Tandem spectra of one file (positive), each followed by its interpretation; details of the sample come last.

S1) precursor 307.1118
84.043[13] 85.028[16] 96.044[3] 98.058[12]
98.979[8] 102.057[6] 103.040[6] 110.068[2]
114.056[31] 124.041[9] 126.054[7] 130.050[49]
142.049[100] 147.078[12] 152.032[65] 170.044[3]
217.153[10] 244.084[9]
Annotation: Small ions: 114.056 C5H8NO2+, 85.028 C4H5O2+. Ranked ion formulas (unconfirmed): C12H23N2O3S2+ (score 0.22, explains 92%). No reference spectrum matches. It comes off at 6.1 min.

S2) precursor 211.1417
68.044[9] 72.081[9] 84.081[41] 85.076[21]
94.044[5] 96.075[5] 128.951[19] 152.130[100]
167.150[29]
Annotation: Small ions: 85.076 C4H9N2+, 84.081 C5H10N+, 72.081 C4H10N+. Possible markers: 84.081 (lysine or pipecolate immonium). Ranked ion formulas (unconfirmed): C11H19N2O2+ (score 0.13, explains 58%). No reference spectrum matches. It comes off at 6.1 min.

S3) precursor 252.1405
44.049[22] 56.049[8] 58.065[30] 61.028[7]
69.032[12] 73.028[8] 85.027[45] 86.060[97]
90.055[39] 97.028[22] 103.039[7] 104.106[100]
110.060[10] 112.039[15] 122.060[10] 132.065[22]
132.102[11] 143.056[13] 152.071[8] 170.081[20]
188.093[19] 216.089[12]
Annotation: Small ions: 104.106 C5H14NO+, 86.060 C4H8NO+, 58.065 C3H8N+, 56.049 C3H6N+, 44.049 C2H6N+. Possible markers: 104.106 (choline). Ranked ion formulas (unconfirmed): C10H22NO6+ (score 0.24, explains 88%). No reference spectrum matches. It comes off at 6.1 min.

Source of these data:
Preparation in this study: UPLC-QTOF-MS of vinegar, positive mode.
Study design: Metabolites in vinegar were profiled by UPLC-QTOF-MS.
Run type: pooled QC
Method: positive mode UPLC-QTOF
Title: Analysis of metabolites in vinegar using UPLC-Qtof-MS
MassIVE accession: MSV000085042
